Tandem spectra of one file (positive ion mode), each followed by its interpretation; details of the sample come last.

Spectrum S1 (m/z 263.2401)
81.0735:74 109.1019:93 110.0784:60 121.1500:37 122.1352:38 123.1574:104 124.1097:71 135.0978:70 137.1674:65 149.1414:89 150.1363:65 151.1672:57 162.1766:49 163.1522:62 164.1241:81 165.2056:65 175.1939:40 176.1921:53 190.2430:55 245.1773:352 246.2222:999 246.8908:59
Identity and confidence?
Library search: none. No formula scored well. RT = 1650 s

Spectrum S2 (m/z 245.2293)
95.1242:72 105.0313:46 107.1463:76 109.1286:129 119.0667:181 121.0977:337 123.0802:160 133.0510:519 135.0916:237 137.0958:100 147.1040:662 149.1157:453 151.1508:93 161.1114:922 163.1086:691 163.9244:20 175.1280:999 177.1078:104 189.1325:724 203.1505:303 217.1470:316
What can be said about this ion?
Ion formula probably C18H29+. This scan alone may not settle the call. Some main peaks are unassigned, so the spectrum may be mixed. RT = 1654 s

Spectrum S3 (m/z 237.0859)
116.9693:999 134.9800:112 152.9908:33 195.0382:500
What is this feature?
Probably not a sample metabolite as such: calcium adduct ion, CaC8H21O3S+. Confidence 0.93. RT = 1661 s

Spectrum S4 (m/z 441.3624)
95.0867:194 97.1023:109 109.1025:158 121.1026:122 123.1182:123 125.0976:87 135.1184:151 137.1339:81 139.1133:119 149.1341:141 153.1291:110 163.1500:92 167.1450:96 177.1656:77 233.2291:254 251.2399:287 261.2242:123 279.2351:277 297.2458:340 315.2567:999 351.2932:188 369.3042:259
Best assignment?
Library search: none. Candidate ion formulas, none certain: C26H49O5+ (score 0.68, explains 96%). If right, neutral C26H48O5, [M+H]+. Assuming C26H49O5+: assigned ions: 315.2567 C18H35O4+, 297.2458 C18H33O3+, 251.2399 C17H31O+. RT = 1667 s

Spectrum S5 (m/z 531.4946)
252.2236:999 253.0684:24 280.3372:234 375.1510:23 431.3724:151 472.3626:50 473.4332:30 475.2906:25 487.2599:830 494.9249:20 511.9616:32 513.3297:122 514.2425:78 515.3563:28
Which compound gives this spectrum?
Ion formula probably C34H63N2O2+. This scan alone may not settle the call. RT = 1669 s

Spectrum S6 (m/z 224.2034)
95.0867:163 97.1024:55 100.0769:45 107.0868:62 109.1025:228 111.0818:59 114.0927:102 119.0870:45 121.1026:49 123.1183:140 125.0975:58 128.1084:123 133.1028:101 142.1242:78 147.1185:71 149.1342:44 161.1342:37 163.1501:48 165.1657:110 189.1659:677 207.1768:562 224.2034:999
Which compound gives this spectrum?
Peaks explained: 207.1768 C14H23O+, 189.1659 C14H21+, 109.1025 C8H13+. Tentatively the lipid FA 14:2 amide (C14H25NO, [M+H]+). Confidence 0.75. RT = 1674 s

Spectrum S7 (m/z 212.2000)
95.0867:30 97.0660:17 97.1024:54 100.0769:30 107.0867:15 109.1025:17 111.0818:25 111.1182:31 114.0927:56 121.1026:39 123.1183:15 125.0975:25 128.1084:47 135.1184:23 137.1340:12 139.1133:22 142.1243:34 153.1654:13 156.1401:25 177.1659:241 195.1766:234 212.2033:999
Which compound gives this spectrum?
C13H26NO+; most likely C13H25NO as [M+H]+. No structure assigned. Confidence 0.86. RT = 1692 s

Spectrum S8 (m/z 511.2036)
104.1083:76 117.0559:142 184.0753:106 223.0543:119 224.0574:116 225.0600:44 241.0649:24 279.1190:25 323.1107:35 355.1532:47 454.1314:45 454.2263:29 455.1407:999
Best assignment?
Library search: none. No formula scored well. Losses from the precursor: C4H8 to 455.1407. By mass alone: 117.0559 C5H9O3+, 104.1083 C5H14NO+. RT = 1702 s

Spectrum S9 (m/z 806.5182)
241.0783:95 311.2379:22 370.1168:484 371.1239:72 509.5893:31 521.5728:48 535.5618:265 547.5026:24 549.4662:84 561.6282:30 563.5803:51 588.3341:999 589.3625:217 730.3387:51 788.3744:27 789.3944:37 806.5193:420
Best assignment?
C48H69N3NaO6+; most likely C48H69N3O6 as [M+Na]+. No structure assigned. Likely class: Benzene and substituted derivatives. This scan alone may not settle the call. Confidence 0.75. RT = 1711 s.
Ranked candidates for C48H69N3O6 [M+Na]+: 30% Irganox 3114, CC(C)(C)c1cc(Cn2c(=O)n(Cc3cc(C(C)(C)C)c(O)c(C(C)(C)C)c3)c(=O)n(Cc3cc(C(C)(C)C)c(O)c(C(C)(C)C)c3)c2=O)cc(C(C)(C)C)c1O | 70% other

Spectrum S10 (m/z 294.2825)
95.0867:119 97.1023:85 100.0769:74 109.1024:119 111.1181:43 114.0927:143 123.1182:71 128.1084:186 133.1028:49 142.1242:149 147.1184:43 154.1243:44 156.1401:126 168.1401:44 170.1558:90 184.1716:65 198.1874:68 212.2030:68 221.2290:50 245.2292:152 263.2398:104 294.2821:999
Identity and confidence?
Likely the lipid FA 18:2 amide of methylamine (C19H35NO, [M+H]+). Confidence 0.84. RT = 1715 s

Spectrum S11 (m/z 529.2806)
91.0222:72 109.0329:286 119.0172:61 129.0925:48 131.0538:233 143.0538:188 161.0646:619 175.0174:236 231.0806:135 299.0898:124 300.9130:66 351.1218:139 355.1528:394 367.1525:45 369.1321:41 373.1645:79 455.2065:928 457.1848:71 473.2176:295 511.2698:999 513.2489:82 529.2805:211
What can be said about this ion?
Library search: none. No formula scored well. Losses from the precursor: H2O to 511.2698, C4H8 to 473.2176. RT = 1726 s

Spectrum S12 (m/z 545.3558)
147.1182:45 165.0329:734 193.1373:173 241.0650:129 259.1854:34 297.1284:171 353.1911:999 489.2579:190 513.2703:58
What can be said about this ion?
Ion formula probably C31H50N2O4P+. This ion alone may not settle the call. Confidence 0.54. RT = 1739 s

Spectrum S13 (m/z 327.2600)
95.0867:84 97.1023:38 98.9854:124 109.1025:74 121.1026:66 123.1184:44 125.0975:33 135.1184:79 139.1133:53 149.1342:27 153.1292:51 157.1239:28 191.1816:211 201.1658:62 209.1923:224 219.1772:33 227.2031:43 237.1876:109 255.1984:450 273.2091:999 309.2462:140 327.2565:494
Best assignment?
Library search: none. No formula scored well. By mass alone: 121.1026 C9H13+, 109.1025 C8H13+, 95.0867 C7H11+. RT = 1743 s

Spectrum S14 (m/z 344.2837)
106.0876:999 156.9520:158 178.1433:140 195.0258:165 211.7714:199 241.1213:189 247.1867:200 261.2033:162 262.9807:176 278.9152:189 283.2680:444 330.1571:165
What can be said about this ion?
Ion formula C19H38NO4+; adduct and structure open. This scan alone may not settle the call. RT = 1750 s

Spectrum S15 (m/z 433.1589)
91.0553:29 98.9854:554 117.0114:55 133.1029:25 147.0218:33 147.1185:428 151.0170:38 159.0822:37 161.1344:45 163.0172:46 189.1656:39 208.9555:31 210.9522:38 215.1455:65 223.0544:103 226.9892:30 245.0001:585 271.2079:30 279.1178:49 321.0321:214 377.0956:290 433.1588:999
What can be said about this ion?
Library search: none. No formula scored well. Losses from the precursor: C4H8 to 377.0956. By mass alone: 161.1344 C12H17+, 147.1185 C11H15+. RT = 1754 s

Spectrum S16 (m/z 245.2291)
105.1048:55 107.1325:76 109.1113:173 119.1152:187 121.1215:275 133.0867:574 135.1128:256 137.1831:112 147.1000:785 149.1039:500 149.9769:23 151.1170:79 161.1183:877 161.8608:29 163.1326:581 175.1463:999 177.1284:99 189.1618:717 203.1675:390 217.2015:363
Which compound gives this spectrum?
Ion formula probably C18H29+. This scan alone may not settle the call. Some main peaks are unassigned, so the spectrum may be mixed. RT = 1782 s

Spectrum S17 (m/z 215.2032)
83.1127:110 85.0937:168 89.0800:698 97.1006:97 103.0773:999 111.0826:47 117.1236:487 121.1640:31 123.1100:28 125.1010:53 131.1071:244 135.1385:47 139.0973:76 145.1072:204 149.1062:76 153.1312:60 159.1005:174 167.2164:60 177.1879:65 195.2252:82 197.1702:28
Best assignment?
Ion formula C13H27O2+; adduct and structure open. This scan alone may not settle the call. Some main peaks are unassigned, so the spectrum may be mixed. RT = 1786 s

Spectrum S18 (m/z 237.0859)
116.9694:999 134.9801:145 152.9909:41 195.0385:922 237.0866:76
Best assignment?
Probably not a sample metabolite as such: calcium adduct ion, CaC8H21O3S+. Confidence 0.93. RT = 1788 s

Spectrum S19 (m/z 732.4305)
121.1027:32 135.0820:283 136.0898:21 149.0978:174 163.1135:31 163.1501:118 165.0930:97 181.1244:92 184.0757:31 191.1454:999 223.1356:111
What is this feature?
Main product ions: 191.1454 C13H19O+, 149.0978 C10H13O+, 135.0820 C9H11O+. Ion formula probably C42H58N3O8+. Confidence 0.77. RT = 1798 s

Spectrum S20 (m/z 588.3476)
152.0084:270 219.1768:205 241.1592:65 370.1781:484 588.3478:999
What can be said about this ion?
[M+Na]+ of C33H47N3O5, probably CC(C)(C)c1cc(Cn2c(=O)[nH]c(=O)n(Cc3cc(C(C)(C)C)c(O)c(C(C)(C)C)c3)c2=O)cc(C(C)(C)C)c1O. Likely class: Benzene and substituted derivatives. Confidence 0.75. RT = 1802 s.
Ranked candidates for C33H47N3O5 [M+Na]+: 75% CC(C)(C)c1cc(Cn2c(=O)[nH]c(=O)n(Cc3cc(C(C)(C)C)c(O)c(C(C)(C)C)c3)c2=O)cc(C(C)(C)C)c1O | 25% other

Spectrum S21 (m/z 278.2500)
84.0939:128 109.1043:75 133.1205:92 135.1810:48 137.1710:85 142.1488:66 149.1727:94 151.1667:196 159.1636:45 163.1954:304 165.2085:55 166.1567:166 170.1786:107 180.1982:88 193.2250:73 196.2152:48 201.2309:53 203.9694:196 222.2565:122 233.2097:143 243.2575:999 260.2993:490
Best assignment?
Ion formula probably C18H32NO+. This scan alone may not settle the call. Some main peaks are unassigned, so the spectrum may be mixed. RT = 1822 s

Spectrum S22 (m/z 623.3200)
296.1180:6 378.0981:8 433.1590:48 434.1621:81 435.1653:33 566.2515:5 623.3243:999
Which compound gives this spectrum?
Ion formula probably C33H51O7P2+. What was isolated is the M+2 isotope of that ion. RT = 1835 s

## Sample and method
Sample origin: Mus musculus
Mass spectrometer: LTQ Orbitrap Velos
Preparation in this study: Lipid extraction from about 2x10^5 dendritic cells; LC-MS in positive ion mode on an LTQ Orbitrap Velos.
Run details: method: lipidomics, positive mode, LTQ Orbitrap Velos; treatment: mock inoculum; time: 24 h; material: dendritic cells
Project: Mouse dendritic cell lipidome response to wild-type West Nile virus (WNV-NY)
